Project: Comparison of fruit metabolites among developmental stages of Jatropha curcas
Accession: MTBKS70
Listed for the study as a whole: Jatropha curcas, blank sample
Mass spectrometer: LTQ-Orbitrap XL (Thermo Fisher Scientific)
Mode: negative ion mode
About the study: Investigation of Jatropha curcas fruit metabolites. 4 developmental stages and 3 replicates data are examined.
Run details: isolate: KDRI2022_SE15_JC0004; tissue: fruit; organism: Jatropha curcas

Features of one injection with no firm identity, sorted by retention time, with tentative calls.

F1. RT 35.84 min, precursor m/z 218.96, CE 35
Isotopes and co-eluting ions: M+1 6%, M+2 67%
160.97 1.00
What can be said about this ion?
Composition C8H5Cl2O3-; not identified further. This scan alone may not settle the call.

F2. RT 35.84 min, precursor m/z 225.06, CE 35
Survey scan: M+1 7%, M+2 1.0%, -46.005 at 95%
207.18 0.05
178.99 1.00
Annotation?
Ion formula probably C7H13O8-. This scan alone may not settle the call.

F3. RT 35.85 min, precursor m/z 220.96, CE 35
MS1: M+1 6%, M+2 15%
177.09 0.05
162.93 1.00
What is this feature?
[M-H]- of C8H6Cl2O3; best candidate, uncertain: 2,4-Dichlorophenoxyacetic acid, O=C(O)COc1ccc(Cl)cc1Cl. What was isolated is the M+2 isotope of that ion. (p = 0.51)

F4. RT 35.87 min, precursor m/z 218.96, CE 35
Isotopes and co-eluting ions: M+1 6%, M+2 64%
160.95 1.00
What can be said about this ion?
Composition C8H5Cl2O3-; not identified further.

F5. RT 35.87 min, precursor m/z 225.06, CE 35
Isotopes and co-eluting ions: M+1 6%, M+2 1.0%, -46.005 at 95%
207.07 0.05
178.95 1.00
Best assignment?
Ion formula probably C7H13O8-. This scan alone may not settle the call.

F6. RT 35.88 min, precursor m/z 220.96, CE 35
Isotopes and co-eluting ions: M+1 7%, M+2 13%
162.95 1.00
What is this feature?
Composition C8H5Cl2O3-; not identified further. What was isolated is the M+2 isotope of that ion.

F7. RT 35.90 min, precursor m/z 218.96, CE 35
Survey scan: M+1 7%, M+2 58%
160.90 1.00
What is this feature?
Composition C8H5Cl2O3-; not identified further. This scan alone may not settle the call.

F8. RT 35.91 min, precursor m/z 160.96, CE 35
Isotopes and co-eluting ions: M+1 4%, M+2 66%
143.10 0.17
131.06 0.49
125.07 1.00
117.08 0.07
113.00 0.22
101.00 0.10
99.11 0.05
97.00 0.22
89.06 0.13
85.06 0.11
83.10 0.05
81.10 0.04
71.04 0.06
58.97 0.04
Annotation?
Ion formula probably C6H3Cl2O-. This scan alone may not settle the call.

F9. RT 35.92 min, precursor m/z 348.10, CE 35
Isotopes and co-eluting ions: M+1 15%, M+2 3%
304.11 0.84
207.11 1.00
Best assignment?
Ion formula probably C16H18N3O4S-. This scan alone may not settle the call.

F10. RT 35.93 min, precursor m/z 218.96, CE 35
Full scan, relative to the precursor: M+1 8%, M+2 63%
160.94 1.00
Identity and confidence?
Ion formula probably C8H5Cl2O3-. This scan alone may not settle the call.

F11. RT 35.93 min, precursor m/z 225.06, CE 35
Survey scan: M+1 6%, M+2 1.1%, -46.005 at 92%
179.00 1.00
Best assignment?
Ion formula probably C7H13O8-. This scan alone may not settle the call.

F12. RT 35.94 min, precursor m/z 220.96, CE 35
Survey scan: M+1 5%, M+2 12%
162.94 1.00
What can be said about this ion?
Ion formula probably C8H5Cl2O3-. What was isolated is the M+2 isotope of that ion.

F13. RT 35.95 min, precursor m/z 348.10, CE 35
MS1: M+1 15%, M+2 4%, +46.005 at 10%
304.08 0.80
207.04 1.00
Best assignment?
[M-H]- of C16H19N3O4S; a weak lead is Ampicillin, CC1(C)SC2C(NC(=O)C(N)c3ccccc3)C(=O)N2C1C(=O)O or something close to it. This scan alone may not settle the call. (p = 0.56).
Candidates for C16H19N3O4S [M-H]-, with the chance of each: 0.56 Ampicillin, CC1(C)SC2C(NC(=O)C(N)c3ccccc3)C(=O)N2C1C(=O)O | 0.06 CC1(C)SC2CN(NC(=O)Cc3ccccc3)C(=O)N2C1C(=O)O | 0.06 Penicillin T, CC1(C)SC2C(NC(=O)Cc3ccc(N)cc3)C(=O)N2C1C(=O)O | 0.04 cephradine, CC1=C(C(=O)O)N2C(=O)C(NC(=O)C(N)C3=CCC=CC3)C2SC1 | 0.28 something else

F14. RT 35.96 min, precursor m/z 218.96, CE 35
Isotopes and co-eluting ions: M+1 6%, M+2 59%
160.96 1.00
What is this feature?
[M-H]- of C8H6Cl2O3; best candidate, uncertain: 2,4-Dichlorophenoxyacetic acid, O=C(O)COc1ccc(Cl)cc1Cl. Likely class: Benzene and substituted derivatives. (p = 0.65).
Candidates for C8H6Cl2O3 [M-H]-, with the chance of each: 0.65 2,4-Dichlorophenoxyacetic acid, O=C(O)COc1ccc(Cl)cc1Cl | 0.35 something else

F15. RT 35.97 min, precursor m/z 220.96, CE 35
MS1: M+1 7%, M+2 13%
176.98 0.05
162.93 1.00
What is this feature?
Composition C8H5Cl2O3-; not identified further. What was isolated is the M+2 isotope of that ion.

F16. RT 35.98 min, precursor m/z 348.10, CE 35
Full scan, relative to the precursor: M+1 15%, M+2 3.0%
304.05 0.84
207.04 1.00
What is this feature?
[M-H]- of C16H19N3O4S; a weak lead is Ampicillin, CC1(C)SC2C(NC(=O)C(N)c3ccccc3)C(=O)N2C1C(=O)O or something close to it. This scan alone may not settle the call. (p = 0.56).
Candidates for C16H19N3O4S [M-H]-, with the chance of each: 0.56 Ampicillin, CC1(C)SC2C(NC(=O)C(N)c3ccccc3)C(=O)N2C1C(=O)O | 0.06 CC1(C)SC2CN(NC(=O)Cc3ccccc3)C(=O)N2C1C(=O)O | 0.06 Penicillin T, CC1(C)SC2C(NC(=O)Cc3ccc(N)cc3)C(=O)N2C1C(=O)O | 0.04 cephradine, CC1=C(C(=O)O)N2C(=O)C(NC(=O)C(N)C3=CCC=CC3)C2SC1 | 0.28 something else

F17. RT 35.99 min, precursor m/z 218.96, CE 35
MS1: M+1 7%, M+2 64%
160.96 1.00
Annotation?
Composition C8H5Cl2O3-; not identified further.

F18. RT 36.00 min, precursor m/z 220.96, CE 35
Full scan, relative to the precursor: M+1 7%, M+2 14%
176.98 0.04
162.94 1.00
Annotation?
[M-H]- of C8H6Cl2O3; best candidate, uncertain: 2,4-Dichlorophenoxyacetic acid, O=C(O)COc1ccc(Cl)cc1Cl. Likely class: Benzene and substituted derivatives. What was isolated is the M+2 isotope of that ion. (p = 0.61)

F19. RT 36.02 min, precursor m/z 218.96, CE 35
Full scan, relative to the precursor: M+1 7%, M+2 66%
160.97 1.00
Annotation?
Ion formula probably C8H5Cl2O3-.

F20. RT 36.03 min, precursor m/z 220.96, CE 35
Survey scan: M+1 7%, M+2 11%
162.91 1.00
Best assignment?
Composition C8H5Cl2O3-; not identified further. What was isolated is the M+2 isotope of that ion.

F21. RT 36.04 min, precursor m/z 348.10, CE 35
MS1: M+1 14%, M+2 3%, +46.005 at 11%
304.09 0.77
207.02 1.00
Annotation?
[M-H]- of C16H19N3O4S; a weak lead is Ampicillin, CC1(C)SC2C(NC(=O)C(N)c3ccccc3)C(=O)N2C1C(=O)O or something close to it. This scan alone may not settle the call. (p = 0.56).
Candidates for C16H19N3O4S [M-H]-, with the chance of each: 0.56 Ampicillin, CC1(C)SC2C(NC(=O)C(N)c3ccccc3)C(=O)N2C1C(=O)O | 0.06 CC1(C)SC2CN(NC(=O)Cc3ccccc3)C(=O)N2C1C(=O)O | 0.06 Penicillin T, CC1(C)SC2C(NC(=O)Cc3ccc(N)cc3)C(=O)N2C1C(=O)O | 0.04 cephradine, CC1=C(C(=O)O)N2C(=O)C(NC(=O)C(N)C3=CCC=CC3)C2SC1 | 0.28 something else

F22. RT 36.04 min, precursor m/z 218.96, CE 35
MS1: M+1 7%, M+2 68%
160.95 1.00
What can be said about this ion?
Ion formula probably C8H5Cl2O3-.

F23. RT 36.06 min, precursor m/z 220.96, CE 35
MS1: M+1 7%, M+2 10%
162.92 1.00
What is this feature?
Ion formula probably C8H5Cl2O3-. What was isolated is the M+2 isotope of that ion.

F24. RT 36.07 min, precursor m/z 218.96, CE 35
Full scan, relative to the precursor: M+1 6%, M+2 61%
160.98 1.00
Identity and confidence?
Ion formula probably C8H5Cl2O3-.

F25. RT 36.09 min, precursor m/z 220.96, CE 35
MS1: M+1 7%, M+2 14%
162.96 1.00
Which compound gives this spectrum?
Composition C8H5Cl2O3-; not identified further. What was isolated is the M+2 isotope of that ion.

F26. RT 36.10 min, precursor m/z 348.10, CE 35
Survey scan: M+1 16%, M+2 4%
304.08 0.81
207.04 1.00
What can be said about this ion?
[M-H]- of C16H19N3O4S; a weak lead is Ampicillin, CC1(C)SC2C(NC(=O)C(N)c3ccccc3)C(=O)N2C1C(=O)O or something close to it. This scan alone may not settle the call. (p = 0.56).
Candidates for C16H19N3O4S [M-H]-, with the chance of each: 0.56 Ampicillin, CC1(C)SC2C(NC(=O)C(N)c3ccccc3)C(=O)N2C1C(=O)O | 0.06 CC1(C)SC2CN(NC(=O)Cc3ccccc3)C(=O)N2C1C(=O)O | 0.06 Penicillin T, CC1(C)SC2C(NC(=O)Cc3ccc(N)cc3)C(=O)N2C1C(=O)O | 0.04 cephradine, CC1=C(C(=O)O)N2C(=O)C(NC(=O)C(N)C3=CCC=CC3)C2SC1 | 0.28 something else

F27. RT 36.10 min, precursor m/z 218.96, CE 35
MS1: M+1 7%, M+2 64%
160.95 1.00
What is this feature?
Composition C8H5Cl2O3-; not identified further. This scan alone may not settle the call.

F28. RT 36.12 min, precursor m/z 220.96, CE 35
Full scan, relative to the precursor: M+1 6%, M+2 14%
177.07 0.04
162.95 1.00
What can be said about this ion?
Ion formula probably C8H5Cl2O3-. What was isolated is the M+2 isotope of that ion.

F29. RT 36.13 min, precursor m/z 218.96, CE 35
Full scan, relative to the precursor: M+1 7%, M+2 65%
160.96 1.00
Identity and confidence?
Composition C8H5Cl2O3-; not identified further.
